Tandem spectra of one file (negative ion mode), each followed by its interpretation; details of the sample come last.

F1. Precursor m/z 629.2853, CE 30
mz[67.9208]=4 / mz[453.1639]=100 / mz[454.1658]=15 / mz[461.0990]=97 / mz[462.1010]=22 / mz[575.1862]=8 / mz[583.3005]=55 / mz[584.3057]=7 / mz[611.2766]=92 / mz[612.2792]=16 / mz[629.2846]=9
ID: Mass differences fit H2O to 611.2766. Elutes at 395 s.

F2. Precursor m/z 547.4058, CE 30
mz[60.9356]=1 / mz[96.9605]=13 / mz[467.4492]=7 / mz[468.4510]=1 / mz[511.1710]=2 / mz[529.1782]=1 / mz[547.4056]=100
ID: Best ion formula, uncertain: C30H59O6S-. Estimated probability 0.81. Elutes at 419 s.
Structure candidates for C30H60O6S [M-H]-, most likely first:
2-dodecyl-18-sulfooxyoctadecanoic acid, CCCCCCCCCCCCC(CCCCCCCCCCCCCCCCOS(=O)(=O)O)C(=O)O (0.11)
hexadecyl 3-methyl-2-sulfooxytridecanoate, CCCCCCCCCCCCCCCCOC(=O)C(OS(=O)(=O)O)C(C)CCCCCCCCCC (0.03)
not listed (0.86)
Annotated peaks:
m/z 547.4056 C30H59O6S- (precursor)
m/z 467.4492 C30H59O3- (loss of SO3)
m/z 96.9605 HO4S-

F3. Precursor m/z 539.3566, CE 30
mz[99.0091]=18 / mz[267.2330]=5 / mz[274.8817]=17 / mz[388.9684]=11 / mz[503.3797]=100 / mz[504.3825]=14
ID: Mass differences fit HCl to 503.3797. Tentative formulas, best first: C28H56ClO5S- (score 0.10, explains 50%). Elutes at 418 s.

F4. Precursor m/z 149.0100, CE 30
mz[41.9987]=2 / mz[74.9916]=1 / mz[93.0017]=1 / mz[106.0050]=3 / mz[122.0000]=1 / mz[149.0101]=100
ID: Mass differences fit HCN to 122.0000, HNCO to 106.0050. Elutes at 402 s.

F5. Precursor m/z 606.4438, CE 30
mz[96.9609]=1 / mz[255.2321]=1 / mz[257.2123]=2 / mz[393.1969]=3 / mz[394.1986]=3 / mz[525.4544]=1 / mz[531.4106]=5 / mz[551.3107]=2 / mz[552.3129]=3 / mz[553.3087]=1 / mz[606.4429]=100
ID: Best ion formula, uncertain: C32H64NO7S-. Another ion of the same compound would help confirm this. Estimated probability 0.81. Elutes at 407 s.
Annotated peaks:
m/z 606.4429 C32H64NO7S- (precursor)
m/z 531.4106 C30H59O5S- (loss of C2H5NO2)
m/z 525.4544 C32H61O5- (loss of H3NO2S)
m/z 393.1969 C18H33O7S-
m/z 257.2123 C15H29O3-
m/z 96.9609 HO4S-

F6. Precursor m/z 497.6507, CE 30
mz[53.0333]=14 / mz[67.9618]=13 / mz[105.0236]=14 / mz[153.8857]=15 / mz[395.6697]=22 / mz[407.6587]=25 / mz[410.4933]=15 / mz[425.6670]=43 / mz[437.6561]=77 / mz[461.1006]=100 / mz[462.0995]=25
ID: Reads as inorganic or metal-containing ion. Estimated probability 0.80. The spectrum may be mixed. Elutes at 387 s.

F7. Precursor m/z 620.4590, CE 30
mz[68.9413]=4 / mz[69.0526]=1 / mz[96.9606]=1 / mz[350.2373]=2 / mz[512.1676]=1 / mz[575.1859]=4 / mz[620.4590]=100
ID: Best ion formula, uncertain: C33H66NO7S-. Another ion of the same compound would help confirm this. Elutes at 416 s.

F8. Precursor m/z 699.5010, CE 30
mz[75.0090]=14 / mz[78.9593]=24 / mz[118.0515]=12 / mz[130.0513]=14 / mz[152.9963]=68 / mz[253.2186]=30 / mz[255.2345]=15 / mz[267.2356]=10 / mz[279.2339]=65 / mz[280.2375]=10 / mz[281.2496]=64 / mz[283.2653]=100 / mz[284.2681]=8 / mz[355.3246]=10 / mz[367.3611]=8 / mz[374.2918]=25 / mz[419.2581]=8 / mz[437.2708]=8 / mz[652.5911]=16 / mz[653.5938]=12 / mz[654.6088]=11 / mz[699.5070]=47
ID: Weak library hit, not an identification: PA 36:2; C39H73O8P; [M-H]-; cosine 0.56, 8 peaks. The spectrum may be mixed. Elutes at 413 s.

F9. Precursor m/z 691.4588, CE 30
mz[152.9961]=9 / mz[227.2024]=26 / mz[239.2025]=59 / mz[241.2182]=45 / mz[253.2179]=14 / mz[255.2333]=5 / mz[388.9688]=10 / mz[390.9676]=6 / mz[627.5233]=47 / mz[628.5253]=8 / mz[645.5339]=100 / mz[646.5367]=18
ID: Composition C36H68O10P-; not identified further. Much of the strong signal is not assigned to this ion. The spectrum may be mixed. Elutes at 417 s.

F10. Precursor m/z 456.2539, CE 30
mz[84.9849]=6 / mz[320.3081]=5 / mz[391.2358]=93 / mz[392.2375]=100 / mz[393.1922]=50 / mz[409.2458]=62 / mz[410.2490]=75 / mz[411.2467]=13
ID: Mass differences fit CH2O2 to 410.2490, CH2O2 + H2O to 392.2375. Elutes at 396 s.

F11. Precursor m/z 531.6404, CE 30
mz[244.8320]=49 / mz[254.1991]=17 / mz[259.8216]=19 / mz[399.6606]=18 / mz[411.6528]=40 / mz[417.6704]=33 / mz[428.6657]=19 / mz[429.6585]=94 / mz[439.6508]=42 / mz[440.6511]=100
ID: Reads as inorganic or metal-containing ion. Estimated probability 0.65. Elutes at 386 s.

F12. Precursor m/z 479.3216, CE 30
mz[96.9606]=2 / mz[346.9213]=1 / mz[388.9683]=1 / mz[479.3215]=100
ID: Likely formula C28H48O4S ([M-H]-, ion C28H47O4S-). Class: Steroids and steroid derivatives. Estimated probability 0.84. Elutes at 406 s.
Annotated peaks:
m/z 479.3215 C28H47O4S- (precursor)
m/z 96.9606 HO4S-

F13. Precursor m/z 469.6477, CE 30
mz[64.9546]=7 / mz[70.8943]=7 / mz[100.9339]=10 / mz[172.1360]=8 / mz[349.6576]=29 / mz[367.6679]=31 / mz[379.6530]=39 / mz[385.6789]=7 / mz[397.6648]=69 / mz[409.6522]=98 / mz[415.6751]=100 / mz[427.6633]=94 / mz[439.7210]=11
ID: Reads as inorganic or metal-containing ion. Estimated probability 0.80. Elutes at 386 s.

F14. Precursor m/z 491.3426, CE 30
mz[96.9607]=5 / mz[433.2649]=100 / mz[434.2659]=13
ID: Tentative formulas, best first: C26H51O6S- (score 0.23, explains 62%). The spectrum may be mixed. Elutes at 404 s.

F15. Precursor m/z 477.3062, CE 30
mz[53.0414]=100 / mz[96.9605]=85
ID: Best ion formula, uncertain: C28H45O4S-. This scan alone may not settle the call. The spectrum may be mixed. Elutes at 404 s.

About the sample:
Instrument: Thermo Orbitrap Exploris 120
Study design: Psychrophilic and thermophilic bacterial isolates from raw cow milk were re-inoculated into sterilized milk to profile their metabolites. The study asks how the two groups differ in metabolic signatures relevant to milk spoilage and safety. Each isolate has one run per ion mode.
Method: negative ion mode
Group: thermophile
Treatment: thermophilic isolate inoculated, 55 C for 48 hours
Strain: isolate DR1
Material: sterilized milk culture
Title: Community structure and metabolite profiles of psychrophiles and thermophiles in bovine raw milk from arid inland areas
